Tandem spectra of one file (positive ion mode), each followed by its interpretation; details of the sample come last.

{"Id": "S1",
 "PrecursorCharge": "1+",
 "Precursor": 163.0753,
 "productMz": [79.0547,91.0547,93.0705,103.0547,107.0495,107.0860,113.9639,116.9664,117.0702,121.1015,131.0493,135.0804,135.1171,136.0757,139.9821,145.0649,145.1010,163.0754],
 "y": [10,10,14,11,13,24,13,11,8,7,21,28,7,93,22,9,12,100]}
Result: Ion formula C10H11O2+; adduct and structure open. Eluted at 198 s.

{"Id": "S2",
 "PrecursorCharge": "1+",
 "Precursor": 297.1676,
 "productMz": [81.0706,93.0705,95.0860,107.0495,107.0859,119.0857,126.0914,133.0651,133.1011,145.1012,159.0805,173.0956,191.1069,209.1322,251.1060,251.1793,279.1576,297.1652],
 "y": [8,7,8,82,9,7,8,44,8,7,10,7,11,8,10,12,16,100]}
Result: Neutral losses: H2O to 279.1576. Low-mass fragments fit 145.1012 C11H13+, 133.1011 C10H13+, 126.0914 C7H12NO+, 119.0857 C9H11+, 107.0859 C8H11+, 95.0860 C7H11+, 93.0705 C7H9+. No formula scored well. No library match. Eluted at 199 s.

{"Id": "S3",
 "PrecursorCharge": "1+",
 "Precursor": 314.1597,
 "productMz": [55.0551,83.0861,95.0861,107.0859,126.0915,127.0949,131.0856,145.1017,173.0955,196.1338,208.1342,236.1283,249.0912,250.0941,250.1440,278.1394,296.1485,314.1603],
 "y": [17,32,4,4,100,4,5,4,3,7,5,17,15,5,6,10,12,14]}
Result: Ion formula C15H24NO6+; adduct and structure open. A better scan would help confirm this. Eluted at 199 s.
Fragment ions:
m/z 55.0551 C4H7+
m/z 83.0861 C6H11+
m/z 107.0859 C8H11+
m/z 126.0915 C7H12NO+
m/z 131.0856 C10H11+
m/z 196.1338 C11H18NO2+
m/z 208.1342 C12H18NO2+
m/z 236.1283 C13H18NO3+
m/z 250.1440 C14H20NO3+
m/z 278.1394 C15H20NO4+
m/z 314.1603 precursor

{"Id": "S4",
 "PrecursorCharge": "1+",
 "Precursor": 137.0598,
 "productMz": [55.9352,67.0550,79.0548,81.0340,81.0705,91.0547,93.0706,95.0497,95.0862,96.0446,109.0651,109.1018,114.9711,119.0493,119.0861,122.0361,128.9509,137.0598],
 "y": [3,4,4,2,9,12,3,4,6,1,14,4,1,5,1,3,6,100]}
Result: Likely formula C8H8O2 ([M+H]+, ion C8H9O2+). Eluted at 199 s.
Structure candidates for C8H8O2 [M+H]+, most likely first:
4-ethylcyclohexa-3,5-diene-1,2-dione, CCC1=CC(=O)C(=O)C=C1 0.05
3-ethylcyclohexa-3,5-diene-1,2-dione, CCC1=CC=CC(=O)C1=O 0.05
2,6-Dimethylbenzoquinone, CC1=CC(=O)C=C(C)C1=O 0.04
not listed 0.86
Fragment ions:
m/z 67.0550 C5H7+
m/z 79.0548 C6H7+
m/z 81.0340 C5H5O+
m/z 81.0705 C6H9+
m/z 91.0547 C7H7+
m/z 93.0706 C7H9+
m/z 95.0497 C6H7O+
m/z 109.0651 C7H9O+
m/z 119.0493 C8H7O+
m/z 122.0361 C7H6O2+•
m/z 137.0598 precursor

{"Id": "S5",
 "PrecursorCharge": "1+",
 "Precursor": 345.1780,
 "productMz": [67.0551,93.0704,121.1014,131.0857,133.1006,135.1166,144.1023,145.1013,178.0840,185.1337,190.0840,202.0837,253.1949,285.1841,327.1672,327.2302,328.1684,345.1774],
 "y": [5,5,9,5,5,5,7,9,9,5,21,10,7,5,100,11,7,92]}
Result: Neutral losses: H2O to 327.1672. Low-mass fragments fit 145.1013 C11H13+, 144.1023 C7H14NO2+, 121.1014 C9H13+, 93.0704 C7H9+. No formula scored well. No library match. Eluted at 200 s.

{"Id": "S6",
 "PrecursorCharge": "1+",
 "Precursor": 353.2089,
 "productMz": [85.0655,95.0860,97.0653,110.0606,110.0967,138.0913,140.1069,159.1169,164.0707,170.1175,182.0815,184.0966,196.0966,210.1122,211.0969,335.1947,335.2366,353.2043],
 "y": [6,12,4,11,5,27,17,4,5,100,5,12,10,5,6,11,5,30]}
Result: Ion formula C21H30NaO3+; adduct and structure open. Another ion of the same compound would help confirm this. Much of the strong signal is not assigned to this ion. Eluted at 201 s.

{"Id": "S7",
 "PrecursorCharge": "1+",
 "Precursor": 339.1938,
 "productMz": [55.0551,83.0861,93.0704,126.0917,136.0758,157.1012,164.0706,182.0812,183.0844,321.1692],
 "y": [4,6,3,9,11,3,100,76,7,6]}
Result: Ion formula probably C20H28NaO3+. Another ion of the same compound would help confirm this. Much of the strong signal is not assigned to this ion. Eluted at 201 s.

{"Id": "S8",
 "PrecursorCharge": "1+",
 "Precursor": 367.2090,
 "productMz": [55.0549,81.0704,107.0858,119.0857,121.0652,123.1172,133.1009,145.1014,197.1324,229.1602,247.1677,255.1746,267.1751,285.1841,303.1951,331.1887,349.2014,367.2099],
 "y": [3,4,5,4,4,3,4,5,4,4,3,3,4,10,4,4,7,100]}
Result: Ion formula probably C18H32NaO6+. Eluted at 201 s.
Fragment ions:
m/z 55.0549 C4H7+
m/z 81.0704 C6H9+
m/z 107.0858 C8H11+
m/z 119.0857 C9H11+
m/z 121.0652 C8H9O+
m/z 123.1172 C9H15+
m/z 133.1009 C10H13+
m/z 145.1014 C11H13+
m/z 197.1324 C15H17+
m/z 247.1677 C14H24NaO2+
m/z 367.2099 precursor

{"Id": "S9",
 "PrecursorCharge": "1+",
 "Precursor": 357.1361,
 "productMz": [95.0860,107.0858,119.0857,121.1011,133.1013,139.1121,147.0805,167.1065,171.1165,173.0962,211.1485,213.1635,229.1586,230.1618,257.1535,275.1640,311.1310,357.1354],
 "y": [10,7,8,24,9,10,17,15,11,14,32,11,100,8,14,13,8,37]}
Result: Likely formula C17H24O6S ([M+H]+, ion C17H25O6S+). Eluted at 201 s.
Fragment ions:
m/z 95.0860 C7H11+
m/z 107.0858 C8H11+
m/z 119.0857 C9H11+
m/z 121.1011 C9H13+
m/z 133.1013 C10H13+
m/z 139.1121 C9H15O+
m/z 147.0805 C10H11O+
m/z 167.1065 C10H15O2+
m/z 171.1165 C13H15+
m/z 173.0962 C12H13O+
m/z 211.1485 C16H19+
m/z 213.1635 C16H21+
m/z 229.1586 C16H21O+
m/z 257.1535 C17H21O2+
m/z 275.1640 C17H23O3+
m/z 311.1310 C16H23O4S+
m/z 357.1354 precursor

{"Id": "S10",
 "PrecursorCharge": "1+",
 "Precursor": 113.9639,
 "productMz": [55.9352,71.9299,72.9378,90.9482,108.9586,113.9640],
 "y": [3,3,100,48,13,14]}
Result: Likely iron adduct ion: FeC2H4NO+. Eluted at 201 s.

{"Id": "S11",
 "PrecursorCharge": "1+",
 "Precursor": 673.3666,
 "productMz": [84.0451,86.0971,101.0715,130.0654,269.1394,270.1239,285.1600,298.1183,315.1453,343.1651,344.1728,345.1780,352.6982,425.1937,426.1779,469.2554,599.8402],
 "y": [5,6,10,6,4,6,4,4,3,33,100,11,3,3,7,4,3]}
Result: Likely formula C32H48N8O8 ([M+H]+, ion C32H49N8O8+). Likely class: Polypeptides. A better scan would help confirm this. Eluted at 202 s.
Fragment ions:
m/z 84.0451 C4H6NO+
m/z 86.0971 C5H12N+
m/z 101.0715 C4H9N2O+
m/z 130.0654 C9H8N+
m/z 270.1239 C15H16N3O2+
m/z 343.1651 C19H23N2O4+
m/z 344.1728 C17H22N5O3+
m/z 426.1779 C21H24N5O5+

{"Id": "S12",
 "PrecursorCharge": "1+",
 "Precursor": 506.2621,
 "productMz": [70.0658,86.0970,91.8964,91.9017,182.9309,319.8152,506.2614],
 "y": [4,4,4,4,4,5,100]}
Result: Ion formula C27H37N3NaO5+; adduct and structure open. Another ion of the same compound would help confirm this. Eluted at 202 s.

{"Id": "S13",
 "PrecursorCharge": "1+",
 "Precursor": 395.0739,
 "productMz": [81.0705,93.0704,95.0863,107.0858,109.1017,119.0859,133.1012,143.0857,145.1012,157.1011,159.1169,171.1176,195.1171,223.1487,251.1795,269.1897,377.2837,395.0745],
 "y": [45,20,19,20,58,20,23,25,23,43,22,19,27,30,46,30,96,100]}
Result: Low-mass fragments fit 171.1176 C13H15+, 159.1169 C12H15+, 157.1011 C12H13+, 145.1012 C11H13+, 143.0857 C11H11+, 133.1012 C10H13+, 119.0859 C9H11+, 109.1017 C8H13+, 107.0858 C8H11+, 93.0704 C7H9+, 81.0705 C6H9+. No formula scored well. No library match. Eluted at 203 s.

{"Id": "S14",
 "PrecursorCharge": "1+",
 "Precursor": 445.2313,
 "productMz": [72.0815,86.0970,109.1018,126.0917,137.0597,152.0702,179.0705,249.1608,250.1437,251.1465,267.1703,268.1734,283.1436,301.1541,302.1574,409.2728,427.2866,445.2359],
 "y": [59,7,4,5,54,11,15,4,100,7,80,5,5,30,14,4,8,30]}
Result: Tentatively JBIR-94, COc1cc(CCC(=O)NCCCCNC(=O)CCc2ccc(O)c(OC)c2)ccc1O (C24H32N2O6, [M+H]+). Likely class: Phenols. Eluted at 203 s.
Structure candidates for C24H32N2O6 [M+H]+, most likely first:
JBIR-94, COc1cc(CCC(=O)NCCCCNC(=O)CCc2ccc(O)c(OC)c2)ccc1O 0.67
not listed 0.33
Fragment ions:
m/z 72.0815 C4H10N+
m/z 86.0970 C5H12N+
m/z 109.1018 C8H13+
m/z 126.0917 C7H12NO+
m/z 137.0597 C8H9O2+
m/z 152.0702 C8H10NO2+
m/z 179.0705 C10H11O3+
m/z 249.1608 C14H21N2O2+
m/z 250.1437 C14H20NO3+
m/z 267.1703 C14H23N2O3+
m/z 283.1436 C17H19N2O2+
m/z 301.1541 C17H21N2O3+
m/z 445.2359 precursor

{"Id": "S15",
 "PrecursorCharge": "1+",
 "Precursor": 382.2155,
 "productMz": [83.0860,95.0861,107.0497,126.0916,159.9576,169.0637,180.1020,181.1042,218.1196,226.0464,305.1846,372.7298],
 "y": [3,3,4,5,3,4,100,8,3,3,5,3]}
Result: Formula candidates: C19H32N3O3S+ (62% of fragment height). Top candidate: [M+H]+ of C19H31N3O3S. If C19H32N3O3S+: main product ions: 180.1020 C10H14NO2+, 126.0916 C7H12NO+. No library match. Eluted at 204 s.

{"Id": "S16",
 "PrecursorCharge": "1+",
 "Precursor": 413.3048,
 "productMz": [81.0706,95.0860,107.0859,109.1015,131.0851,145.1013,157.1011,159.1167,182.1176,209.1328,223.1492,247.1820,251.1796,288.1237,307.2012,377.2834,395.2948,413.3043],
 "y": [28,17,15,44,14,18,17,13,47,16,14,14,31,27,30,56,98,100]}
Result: Likely formula C27H44O5 ([M+H-2H2O]+, ion C27H41O3+). Eluted at 204 s.
Fragment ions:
m/z 81.0706 C6H9+
m/z 95.0860 C7H11+
m/z 107.0859 C8H11+
m/z 109.1015 C8H13+
m/z 131.0851 C10H11+
m/z 145.1013 C11H13+
m/z 157.1011 C12H13+
m/z 159.1167 C12H15+
m/z 209.1328 C16H17+
m/z 223.1492 C17H19+
m/z 251.1796 C19H23+
m/z 377.2834 C27H37O+
m/z 395.2948 C27H39O2+
m/z 413.3043 precursor

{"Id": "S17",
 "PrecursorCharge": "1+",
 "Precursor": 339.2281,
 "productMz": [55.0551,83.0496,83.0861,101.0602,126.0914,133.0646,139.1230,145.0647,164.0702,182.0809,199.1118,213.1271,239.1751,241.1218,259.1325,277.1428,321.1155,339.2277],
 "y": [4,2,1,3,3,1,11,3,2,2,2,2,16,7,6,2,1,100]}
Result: Ion formula probably C18H31N2O4+. A better scan would help confirm this. Eluted at 208 s.
Fragment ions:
m/z 55.0551 C4H7+
m/z 83.0496 C5H7O+
m/z 83.0861 C6H11+
m/z 101.0602 C5H9O2+
m/z 126.0914 C7H12NO+
m/z 133.0646 C9H9O+
m/z 139.1230 C8H15N2+
m/z 145.0647 C10H9O+
m/z 164.0702 C9H10NO2+
m/z 182.0809 C9H12NO3+
m/z 213.1271 C15H17O+
m/z 239.1751 C13H23N2O2+
m/z 339.2277 precursor

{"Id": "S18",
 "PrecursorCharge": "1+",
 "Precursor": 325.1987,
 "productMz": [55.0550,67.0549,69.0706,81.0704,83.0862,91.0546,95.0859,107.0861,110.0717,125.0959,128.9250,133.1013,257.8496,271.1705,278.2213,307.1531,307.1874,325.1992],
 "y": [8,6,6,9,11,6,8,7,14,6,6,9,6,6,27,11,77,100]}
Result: Low-mass fragments fit 133.1013 C10H13+, 125.0959 C8H13O+, 110.0717 C5H8N3+, 107.0861 C8H11+, 95.0859 C7H11+, 91.0546 C7H7+, 81.0704 C6H9+. Commonly read as 110.0717 (histidine immonium), though other structures fit. No formula scored well. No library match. Eluted at 208 s.

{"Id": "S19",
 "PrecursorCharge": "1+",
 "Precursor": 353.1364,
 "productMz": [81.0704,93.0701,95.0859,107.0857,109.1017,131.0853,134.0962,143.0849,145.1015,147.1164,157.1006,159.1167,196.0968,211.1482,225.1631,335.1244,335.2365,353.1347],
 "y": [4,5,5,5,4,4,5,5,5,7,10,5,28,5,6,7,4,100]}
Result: Ion formula probably C19H22NaO5+. Another ion of the same compound would help confirm this. Eluted at 208 s.
Fragment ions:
m/z 81.0704 C6H9+
m/z 93.0701 C7H9+
m/z 95.0859 C7H11+
m/z 107.0857 C8H11+
m/z 109.1017 C8H13+
m/z 131.0853 C10H11+
m/z 143.0849 C11H11+
m/z 145.1015 C11H13+
m/z 147.1164 C11H15+
m/z 157.1006 C12H13+
m/z 159.1167 C12H15+
m/z 211.1482 C16H19+
m/z 225.1631 C17H21+
m/z 353.1347 precursor

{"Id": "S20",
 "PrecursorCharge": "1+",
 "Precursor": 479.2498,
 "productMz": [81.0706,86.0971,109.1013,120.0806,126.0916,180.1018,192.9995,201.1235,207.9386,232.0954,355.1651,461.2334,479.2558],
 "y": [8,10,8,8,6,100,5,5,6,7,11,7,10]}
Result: Low-mass fragments fit 126.0916 C7H12NO+, 120.0806 C8H10N+, 109.1013 C8H13+. Formula candidates: C23H35N4O7+ (72% of fragment height). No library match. Eluted at 208 s.

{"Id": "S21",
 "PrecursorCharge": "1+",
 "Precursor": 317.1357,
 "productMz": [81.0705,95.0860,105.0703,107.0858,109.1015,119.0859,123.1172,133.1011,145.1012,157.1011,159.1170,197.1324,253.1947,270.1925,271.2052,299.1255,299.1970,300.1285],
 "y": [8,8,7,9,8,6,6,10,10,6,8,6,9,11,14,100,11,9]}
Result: Likely formula C16H22O5 ([M+Na]+, ion C16H22NaO5+). Eluted at 209 s.
Fragment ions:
m/z 81.0705 C6H9+
m/z 95.0860 C7H11+
m/z 105.0703 C8H9+
m/z 107.0858 C8H11+
m/z 109.1015 C8H13+
m/z 119.0859 C9H11+
m/z 123.1172 C9H15+
m/z 133.1011 C10H13+
m/z 145.1012 C11H13+
m/z 157.1011 C12H13+
m/z 159.1170 C12H15+
m/z 197.1324 C15H17+
m/z 299.1255 C16H20NaO4+

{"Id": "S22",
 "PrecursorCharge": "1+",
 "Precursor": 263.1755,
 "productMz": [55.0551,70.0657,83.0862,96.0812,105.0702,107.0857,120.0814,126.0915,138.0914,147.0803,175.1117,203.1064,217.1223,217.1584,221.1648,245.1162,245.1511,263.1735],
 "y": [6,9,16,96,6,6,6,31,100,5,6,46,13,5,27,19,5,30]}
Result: Ion formula probably C15H23N2O2+. Eluted at 209 s.
Fragment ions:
m/z 55.0551 C4H7+
m/z 70.0657 C4H8N+
m/z 83.0862 C6H11+
m/z 96.0812 C6H10N+
m/z 105.0702 C8H9+
m/z 107.0857 C8H11+
m/z 120.0814 C8H10N+
m/z 126.0915 C7H12NO+
m/z 138.0914 C8H12NO+
m/z 147.0803 C10H11O+
m/z 175.1117 C12H15O+
m/z 203.1064 C13H15O2+
m/z 217.1223 C14H17O2+
m/z 221.1648 C13H21N2O+
m/z 263.1735 precursor

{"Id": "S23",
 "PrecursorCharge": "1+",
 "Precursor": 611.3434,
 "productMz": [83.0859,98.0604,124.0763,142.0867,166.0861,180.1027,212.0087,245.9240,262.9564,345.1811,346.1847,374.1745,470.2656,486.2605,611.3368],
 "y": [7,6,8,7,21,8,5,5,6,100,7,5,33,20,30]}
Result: Likely formula C33H46N4O7 ([M+H]+, ion C33H47N4O7+). Likely class: Tetrapyrroles and derivatives. Eluted at 210 s.
Structure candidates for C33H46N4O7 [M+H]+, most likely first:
CCC1C(C=C2NC(Cc3[nH]c(CC4NC(=O)C(C(C)O)=C4C)c(C)c3CCC(=O)O)=C(CCC(=O)O)C2C)NC(=O)C1C 0.09
CCC1C(CC2=NC(Cc3[nH]c(CC4NC(=O)C(CCO)=C4C)c(C)c3CCC(=O)O)C(CCC(=O)O)=C2C)NC(=O)C1C (in silico) 0.07
CCC1=C(C)C(Cc2[nH]c(Cc3[nH]c(CC4NC(=O)C(C)C4CCO)c(C)c3CCC(=O)O)c(CCC(=O)O)c2C)NC1=O (in silico) 0.04
not listed 0.80
Fragment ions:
m/z 83.0859 C6H11+
m/z 98.0604 C5H8NO+
m/z 124.0763 C7H10NO+
m/z 142.0867 C7H12NO2+
m/z 166.0861 C9H12NO2+
m/z 180.1027 C10H14NO2+
m/z 345.1811 C19H25N2O4+
m/z 470.2656 C26H36N3O5+
m/z 486.2605 C26H36N3O6+

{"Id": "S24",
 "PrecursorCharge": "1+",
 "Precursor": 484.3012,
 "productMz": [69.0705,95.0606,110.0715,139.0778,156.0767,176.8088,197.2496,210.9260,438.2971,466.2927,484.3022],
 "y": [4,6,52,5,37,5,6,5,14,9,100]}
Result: Likely formula C24H41N3O7 ([M+H]+, ion C24H42N3O7+). Likely class: Carboxylic acids and derivatives. Eluted at 210 s.
Structure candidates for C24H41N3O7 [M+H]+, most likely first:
CC(CCCCCCCCCC(=O)NC(Cc1cnc[nH]1)C(=O)O)OC1OC(C)C(O)CC1O (in silico) 0.11
not listed 0.89
Fragment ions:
m/z 69.0705 C5H9+
m/z 95.0606 C5H7N2+
m/z 110.0715 C5H8N3+
m/z 156.0767 C6H10N3O2+
m/z 438.2971 C23H40N3O5+
m/z 466.2927 C24H40N3O6+
m/z 484.3022 precursor

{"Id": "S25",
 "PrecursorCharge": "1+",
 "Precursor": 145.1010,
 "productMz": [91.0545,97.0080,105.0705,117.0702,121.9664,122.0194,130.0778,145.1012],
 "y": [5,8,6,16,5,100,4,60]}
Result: Ion formula C11H13+; adduct and structure open. Much of the strong signal is not assigned to this ion. Eluted at 210 s.

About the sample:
Sample origin: Rattus norvegicus
Instrument: Q Exactive
Time: time point 2
Method: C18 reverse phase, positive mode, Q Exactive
Material: feces
Strain: Sprague Dawley
Latitude and longitude as deposited: 42.06 N, 87.67 W
Treatment: prebiotic diet (GOS and polydextrose)
Extract: methanol-water methanol-water (1:1)
Study: ONR Primary - Stool and Plasma
